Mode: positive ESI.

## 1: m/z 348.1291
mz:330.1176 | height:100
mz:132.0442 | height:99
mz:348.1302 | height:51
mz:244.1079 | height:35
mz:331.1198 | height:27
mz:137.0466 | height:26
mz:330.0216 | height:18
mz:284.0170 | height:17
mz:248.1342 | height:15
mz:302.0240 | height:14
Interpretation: Mass differences fit H2O to 330.1176. No confident formula. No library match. Retention time: 145 s.

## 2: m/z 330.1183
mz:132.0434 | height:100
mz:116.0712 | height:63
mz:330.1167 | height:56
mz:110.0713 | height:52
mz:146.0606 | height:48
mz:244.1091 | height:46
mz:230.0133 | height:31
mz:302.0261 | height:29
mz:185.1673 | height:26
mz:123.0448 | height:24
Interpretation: Best ion formula, uncertain: C15H16N5O4+. A better scan would help confirm this. Retention time: 147 s.

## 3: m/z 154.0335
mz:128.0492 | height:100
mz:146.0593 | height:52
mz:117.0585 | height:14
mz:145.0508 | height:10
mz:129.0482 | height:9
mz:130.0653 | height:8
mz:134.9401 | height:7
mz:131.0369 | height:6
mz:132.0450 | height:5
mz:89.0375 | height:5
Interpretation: No confident formula. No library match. Retention time: 148 s.

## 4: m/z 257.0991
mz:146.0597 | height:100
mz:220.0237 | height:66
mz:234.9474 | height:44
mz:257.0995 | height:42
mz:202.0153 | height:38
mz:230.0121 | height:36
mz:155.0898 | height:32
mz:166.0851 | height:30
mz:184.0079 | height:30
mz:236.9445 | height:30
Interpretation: No confident formula. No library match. Retention time: 148 s.

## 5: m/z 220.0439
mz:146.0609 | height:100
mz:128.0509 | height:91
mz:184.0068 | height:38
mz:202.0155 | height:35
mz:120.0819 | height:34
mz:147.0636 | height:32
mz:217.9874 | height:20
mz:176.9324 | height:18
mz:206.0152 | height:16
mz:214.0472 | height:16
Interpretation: No confident formula. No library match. Retention time: 149 s.

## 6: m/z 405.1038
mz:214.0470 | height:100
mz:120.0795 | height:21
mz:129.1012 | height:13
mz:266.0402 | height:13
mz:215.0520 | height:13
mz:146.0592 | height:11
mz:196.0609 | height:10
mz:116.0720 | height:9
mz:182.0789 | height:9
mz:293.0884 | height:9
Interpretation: Formula candidates: C18H21N4O3S2+ 0.13. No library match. Retention time: 150 s.

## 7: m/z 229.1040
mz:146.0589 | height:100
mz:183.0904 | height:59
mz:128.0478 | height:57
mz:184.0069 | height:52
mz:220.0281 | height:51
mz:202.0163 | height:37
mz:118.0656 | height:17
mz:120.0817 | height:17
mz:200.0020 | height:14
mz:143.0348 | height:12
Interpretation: No confident formula. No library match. Retention time: 151 s.

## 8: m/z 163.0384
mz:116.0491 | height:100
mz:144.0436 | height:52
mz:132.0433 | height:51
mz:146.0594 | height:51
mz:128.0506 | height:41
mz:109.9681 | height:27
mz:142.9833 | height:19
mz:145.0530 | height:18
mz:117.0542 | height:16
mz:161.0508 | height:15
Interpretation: Ion formula C9H7O3+; adduct and structure open. A better scan would help confirm this. Much of the strong signal is not assigned to this ion. Retention time: 151 s.

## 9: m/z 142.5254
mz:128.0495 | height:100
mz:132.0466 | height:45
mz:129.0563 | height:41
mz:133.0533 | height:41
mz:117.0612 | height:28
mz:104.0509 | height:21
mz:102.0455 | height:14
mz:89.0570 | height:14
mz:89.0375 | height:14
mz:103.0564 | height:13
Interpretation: No confident formula. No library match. Retention time: 153 s.

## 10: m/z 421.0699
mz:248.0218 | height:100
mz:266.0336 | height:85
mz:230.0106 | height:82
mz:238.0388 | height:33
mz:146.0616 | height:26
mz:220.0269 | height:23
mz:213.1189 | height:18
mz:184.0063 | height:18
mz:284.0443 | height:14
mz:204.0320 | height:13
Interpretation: No confident formula. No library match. Retention time: 156 s.

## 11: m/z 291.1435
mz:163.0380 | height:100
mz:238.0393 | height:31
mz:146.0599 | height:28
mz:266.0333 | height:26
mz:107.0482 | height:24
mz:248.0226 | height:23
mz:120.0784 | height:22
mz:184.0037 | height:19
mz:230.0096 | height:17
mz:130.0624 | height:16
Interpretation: Best ion formula, uncertain: C14H19N4O3+. A better scan would help confirm this. Much of the strong signal is not assigned to this ion. Retention time: 157 s.

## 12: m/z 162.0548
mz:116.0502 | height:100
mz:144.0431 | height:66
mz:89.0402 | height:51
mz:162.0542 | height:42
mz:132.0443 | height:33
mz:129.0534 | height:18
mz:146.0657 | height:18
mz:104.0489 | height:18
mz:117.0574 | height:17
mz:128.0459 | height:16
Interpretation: C9H8NO2+; most likely C9H7NO2 as [M+H]+. No structure assigned. Retention time: 157 s.

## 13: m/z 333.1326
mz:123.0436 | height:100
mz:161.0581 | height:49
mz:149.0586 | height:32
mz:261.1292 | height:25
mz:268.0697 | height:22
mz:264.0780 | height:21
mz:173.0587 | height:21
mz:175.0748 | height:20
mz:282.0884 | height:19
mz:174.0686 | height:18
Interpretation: No confident formula. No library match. Retention time: 160 s.

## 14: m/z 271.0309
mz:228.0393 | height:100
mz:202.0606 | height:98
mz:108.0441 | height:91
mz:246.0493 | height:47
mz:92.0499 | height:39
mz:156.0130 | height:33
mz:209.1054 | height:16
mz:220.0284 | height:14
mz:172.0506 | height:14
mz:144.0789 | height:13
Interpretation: Ion formula C9H11N4O2S2+; adduct and structure open. Much of the strong signal is not assigned to this ion. Retention time: 163 s.

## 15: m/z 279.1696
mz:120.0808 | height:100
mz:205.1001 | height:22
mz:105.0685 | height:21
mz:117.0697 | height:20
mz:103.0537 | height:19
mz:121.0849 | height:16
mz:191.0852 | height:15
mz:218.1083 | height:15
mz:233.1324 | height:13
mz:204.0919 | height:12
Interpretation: Tentatively Phenylalanylisoleucine, CCC(C)C(NC(=O)C(N)Cc1ccccc1)C(=O)O or a related isomer (C15H22N2O3, [M+H]+). Likely class: Carboxylic acids and derivatives. Retention time: 167 s.
Assigned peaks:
  120.0808 = C8H10N+
  117.0697 = C9H9+
  103.0537 = C8H7+

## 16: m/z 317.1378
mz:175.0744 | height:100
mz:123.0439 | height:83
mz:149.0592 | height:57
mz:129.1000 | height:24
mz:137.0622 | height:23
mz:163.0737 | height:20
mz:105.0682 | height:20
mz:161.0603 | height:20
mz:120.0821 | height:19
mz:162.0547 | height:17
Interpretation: Low-mass fragments fit 123.0439 C7H7O2+. No confident formula. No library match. Retention time: 167 s.

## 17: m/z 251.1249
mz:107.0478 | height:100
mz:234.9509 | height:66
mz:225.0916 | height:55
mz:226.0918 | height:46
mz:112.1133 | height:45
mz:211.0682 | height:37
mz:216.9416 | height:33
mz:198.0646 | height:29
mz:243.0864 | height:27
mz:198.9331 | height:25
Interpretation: No confident formula. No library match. Retention time: 167 s.

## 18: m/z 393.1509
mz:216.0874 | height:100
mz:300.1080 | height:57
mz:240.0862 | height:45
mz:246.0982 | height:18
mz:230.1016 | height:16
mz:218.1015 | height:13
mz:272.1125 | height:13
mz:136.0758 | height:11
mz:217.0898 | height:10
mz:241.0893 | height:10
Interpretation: Tentatively COC(=O)NC(C(=O)OC)C(O)Cc1c(C)nc2n(C)c3nc[nH]c3c(=O)n12 (C16H20N6O6, [M+H]+). Retention time: 169 s.
Assigned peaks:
  300.1080 = C14H14N5O3+ (C2H7NO3 lost)
  246.0982 = C11H12N5O2+
  230.1016 = C10H16NO5+
  218.1015 = C9H16NO5+
  216.0874 = C10H10N5O+
  136.0758 = C8H10NO+
Structure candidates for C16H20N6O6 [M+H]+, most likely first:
  0.62 COC(=O)NC(C(=O)OC)C(O)Cc1c(C)nc2n(C)c3nc[nH]c3c(=O)n12
  0.03 COC(=O)NC(CC(O)c1c(C)nc2n(C)c3nc[nH]c3c(=O)n12)C(=O)OC (in silico)
  0.35 other

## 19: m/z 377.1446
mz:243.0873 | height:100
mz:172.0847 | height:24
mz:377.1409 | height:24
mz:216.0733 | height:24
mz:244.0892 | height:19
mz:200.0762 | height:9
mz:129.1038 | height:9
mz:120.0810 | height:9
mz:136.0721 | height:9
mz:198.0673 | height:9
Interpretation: Tentatively Riboflavin, Cc1cc2nc3c(=O)[nH]c(=O)nc-3n(CC(O)C(O)C(O)CO)c2cc1C (C17H20N4O6, [M+H]+). Likely class: Pteridines and derivatives. Retention time: 170 s.
Assigned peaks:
  377.1409 = C17H21N4O6+ (precursor)
  243.0873 = C12H11N4O2+
  216.0733 = C8H12N2O5+•
  136.0721 = C3H10N3O3+
  120.0810 = C8H10N+
Structure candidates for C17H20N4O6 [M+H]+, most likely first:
  0.56 Riboflavin, Cc1cc2nc3c(=O)[nH]c(=O)nc-3n(CC(O)C(O)C(O)CO)c2cc1C
  0.08 Cc1ccc2c(nc3c(=O)[nH]c(=O)nc-3n2CC(O)C(O)C(O)CO)c1C
  0.03 Cc1cc2nc3c(=O)n(O)c(=O)nc-3n(CC(O)C(O)CCO)c2cc1C (in silico)
  0.33 other

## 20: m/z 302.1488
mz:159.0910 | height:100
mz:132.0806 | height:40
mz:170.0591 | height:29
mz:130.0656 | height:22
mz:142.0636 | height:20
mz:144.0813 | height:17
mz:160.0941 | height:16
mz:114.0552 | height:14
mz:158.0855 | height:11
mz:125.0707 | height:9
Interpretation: Likely trp-pro, NC(Cc1c[nH]c2ccccc12)C(=O)N1CCCC1C(=O)O or a close isomer (C16H19N3O3, [M+H]+). Likely class: Carboxylic acids and derivatives. Retention time: 170 s.
Assigned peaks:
  170.0591 = C11H8NO+
  159.0910 = C10H11N2+
  144.0813 = C10H10N+
  132.0806 = C9H10N+
  130.0656 = C9H8N+
  125.0707 = C6H9N2O+
  114.0552 = C5H8NO2+
Structure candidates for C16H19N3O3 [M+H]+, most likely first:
  0.78 trp-pro, NC(Cc1c[nH]c2ccccc12)C(=O)N1CCCC1C(=O)O
  0.22 other

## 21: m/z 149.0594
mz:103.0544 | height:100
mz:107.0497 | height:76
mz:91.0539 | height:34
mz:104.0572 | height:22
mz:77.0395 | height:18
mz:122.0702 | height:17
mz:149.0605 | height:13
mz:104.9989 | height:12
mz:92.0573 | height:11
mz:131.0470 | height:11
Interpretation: C9H9O2+; most likely C9H8O2 as [M+H]+. No structure assigned. Retention time: 171 s.
Assigned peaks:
  149.0605 = C9H9O2+ (precursor)
  107.0497 = C7H7O+ (C2H2O lost)
  103.0544 = C8H7+ (CH2O2 lost)
  91.0539 = C7H7+ (C2H2O2 lost)

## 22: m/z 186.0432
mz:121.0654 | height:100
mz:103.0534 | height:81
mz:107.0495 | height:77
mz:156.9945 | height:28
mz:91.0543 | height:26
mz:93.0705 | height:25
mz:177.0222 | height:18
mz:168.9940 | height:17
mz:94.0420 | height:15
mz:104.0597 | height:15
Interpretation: Low-mass fragments fit 107.0495 C7H7O+. No confident formula. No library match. Retention time: 171 s.

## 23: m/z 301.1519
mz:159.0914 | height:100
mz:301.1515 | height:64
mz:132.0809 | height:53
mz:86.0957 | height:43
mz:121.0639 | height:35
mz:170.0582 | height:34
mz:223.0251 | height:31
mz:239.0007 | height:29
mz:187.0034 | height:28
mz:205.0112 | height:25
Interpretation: Ion formula C15H22N2NaO3+; adduct and structure open. This ion alone may not settle the call. Retention time: 172 s.

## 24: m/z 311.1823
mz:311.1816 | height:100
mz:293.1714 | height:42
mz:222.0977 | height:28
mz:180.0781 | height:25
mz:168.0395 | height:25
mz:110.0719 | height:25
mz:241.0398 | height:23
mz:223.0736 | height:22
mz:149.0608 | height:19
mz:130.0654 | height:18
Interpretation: Best ion formula, uncertain: C15H28NaO5+. This spectrum alone may not be enough to confirm it. Much of the strong signal is not assigned to this ion. Retention time: 175 s.

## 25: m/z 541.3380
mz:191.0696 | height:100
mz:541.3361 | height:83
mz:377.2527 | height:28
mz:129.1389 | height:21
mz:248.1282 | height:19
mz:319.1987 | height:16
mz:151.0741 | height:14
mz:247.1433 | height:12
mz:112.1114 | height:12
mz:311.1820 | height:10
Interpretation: C30H45N4O5+; most likely C30H44N4O5 as [M+H]+. No structure assigned. Retention time: 176 s.
Assigned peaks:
  541.3361 = C30H45N4O5+ (precursor)
  377.2527 = C20H33N4O3+
  248.1282 = C14H18NO3+
  247.1433 = C14H19N2O2+
  191.0696 = C11H11O3+
  151.0741 = C9H11O2+
  129.1389 = C7H17N2+
  112.1114 = C7H14N+

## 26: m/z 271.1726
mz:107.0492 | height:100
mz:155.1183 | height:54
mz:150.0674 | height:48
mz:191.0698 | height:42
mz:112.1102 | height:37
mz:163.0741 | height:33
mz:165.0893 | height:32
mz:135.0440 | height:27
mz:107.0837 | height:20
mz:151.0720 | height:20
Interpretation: No confident formula. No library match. Retention time: 177 s.

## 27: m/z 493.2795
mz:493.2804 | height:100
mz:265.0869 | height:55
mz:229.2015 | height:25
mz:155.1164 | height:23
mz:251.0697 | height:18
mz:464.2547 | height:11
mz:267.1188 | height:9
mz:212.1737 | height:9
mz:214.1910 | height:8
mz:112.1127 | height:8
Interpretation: Tentatively O=C1CC2NCCCNCCCCN(CCCN1)C(=O)C1c3c(cccc32)OC1c1ccc(O)cc1 or a related isomer (C28H36N4O4, [M+H]+). Retention time: 180 s.
Assigned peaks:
  493.2804 = C28H37N4O4+ (precursor)
  464.2547 = C27H34N3O4+ (CH3N lost)
  265.0869 = C20H11N+•
  251.0697 = C16H11O3+
  229.2015 = C11H25N4O+
  214.1910 = C11H24N3O+
  112.1127 = C7H14N+
Structure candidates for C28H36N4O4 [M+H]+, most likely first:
  0.27 O=C1C2c3cc(ccc3OC2c2ccc(O)cc2)C2CC(O)=NCCCN1CCCCNCCCN2
  0.15 O=C1CC2NCCCNCCCCN(CCCN1)C(=O)C=Cc1ccc(O)c(c1)Oc1ccc2cc1
  0.14 O=C1CC2NCCCNCCCCN(CCCN1)C(=O)C1c3c(cccc32)OC1c1ccc(O)cc1
  0.44 other

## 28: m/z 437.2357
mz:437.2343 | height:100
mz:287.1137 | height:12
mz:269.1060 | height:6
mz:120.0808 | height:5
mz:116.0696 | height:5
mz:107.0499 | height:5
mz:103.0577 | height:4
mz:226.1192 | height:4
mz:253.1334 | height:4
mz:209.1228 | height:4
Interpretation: Low-mass fragments fit 120.0808 C8H10N+, 116.0696 C5H10NO2+. Possible markers: 120.0808 (phenylalanine immonium). No confident formula. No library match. Retention time: 180 s.

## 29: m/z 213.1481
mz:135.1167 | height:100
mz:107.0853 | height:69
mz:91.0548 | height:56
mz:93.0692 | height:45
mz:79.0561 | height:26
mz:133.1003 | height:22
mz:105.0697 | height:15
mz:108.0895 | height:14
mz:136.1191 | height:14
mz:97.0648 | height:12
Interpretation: Ion formula C12H21O3+; adduct and structure open. A better scan would help confirm this. Retention time: 181 s.
Assigned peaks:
  135.1167 = C10H15+ (C2H6O3 lost)
  133.1003 = C10H13+ (C2H8O3 lost)
  107.0853 = C8H11+
  105.0697 = C8H9+
  97.0648 = C6H9O+
  93.0692 = C7H9+
  91.0548 = C7H7+
Structure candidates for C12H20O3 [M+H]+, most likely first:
  0.17 Dihydrojasmonic Acid, CCCCCC1C(=O)CCC1CC(=O)O
  0.83 other

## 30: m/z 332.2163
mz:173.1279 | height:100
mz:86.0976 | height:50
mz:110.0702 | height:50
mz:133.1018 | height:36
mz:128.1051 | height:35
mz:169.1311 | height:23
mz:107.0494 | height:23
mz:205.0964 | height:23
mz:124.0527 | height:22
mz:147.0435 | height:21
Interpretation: Best ion formula, uncertain: C15H30N3O5+. A better scan would help confirm this. Retention time: 184 s.

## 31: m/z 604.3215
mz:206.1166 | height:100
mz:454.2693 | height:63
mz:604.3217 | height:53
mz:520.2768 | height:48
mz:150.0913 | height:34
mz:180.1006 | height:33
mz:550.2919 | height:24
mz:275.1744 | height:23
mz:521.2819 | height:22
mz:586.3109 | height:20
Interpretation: Mass differences fit H2O to 586.3109. Low-mass fragments fit 150.0913 C9H12NO+. No confident formula. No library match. Retention time: 186 s.

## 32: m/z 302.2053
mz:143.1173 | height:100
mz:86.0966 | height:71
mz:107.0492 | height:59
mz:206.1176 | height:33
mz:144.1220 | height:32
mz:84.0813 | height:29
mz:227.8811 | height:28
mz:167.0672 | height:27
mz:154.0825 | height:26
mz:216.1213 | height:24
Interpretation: Best ion formula, uncertain: C14H28N3O4+. A better scan would help confirm this. Retention time: 186 s.

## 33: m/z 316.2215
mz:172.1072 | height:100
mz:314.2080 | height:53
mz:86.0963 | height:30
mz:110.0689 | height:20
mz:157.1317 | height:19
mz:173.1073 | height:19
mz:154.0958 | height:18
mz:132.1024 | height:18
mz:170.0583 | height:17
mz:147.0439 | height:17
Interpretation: Low-mass fragments fit 172.1072 C7H14N3O2+, 132.1024 C6H14NO2+, 86.0963 C5H12N+. Possible markers: 86.0963 (leucine or isoleucine immonium). No confident formula. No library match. Retention time: 186 s.

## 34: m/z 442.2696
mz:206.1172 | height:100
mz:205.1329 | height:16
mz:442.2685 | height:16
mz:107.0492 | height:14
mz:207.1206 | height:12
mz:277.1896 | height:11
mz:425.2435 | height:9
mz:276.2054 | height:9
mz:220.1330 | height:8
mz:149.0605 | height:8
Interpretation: C25H36N3O4+; most likely C25H35N3O4 as [M+H]+. No structure assigned. Likely class: Phenols. Retention time: 187 s.
Assigned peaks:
  442.2685 = C25H36N3O4+ (precursor)
  425.2435 = C25H33N2O4+ (NH3 lost)
  277.1896 = C16H25N2O2+
  276.2054 = C16H26N3O+
  220.1330 = C13H18NO2+
  206.1172 = C12H16NO2+
  205.1329 = C12H17N2O+
  107.0492 = C7H7O+
Structure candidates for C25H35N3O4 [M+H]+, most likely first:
  0.11 NCCCCN(CCCNC(=O)CCc1ccc(O)cc1)C(=O)CCc1ccc(O)cc1 (in silico)
  0.05 O=C(CCc1ccc(O)cc1)NCCCCNCCCNC(=O)CCc1ccc(O)cc1 (in silico)
  0.84 other

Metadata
Sample origin: Mus musculus
Mass spectrometer: maXis
Material: feces
Time: day after treatment: d14
Treatment stage: Post-treatment
Method: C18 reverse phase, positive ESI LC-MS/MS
Treatment: drinking water only (control)
Accession: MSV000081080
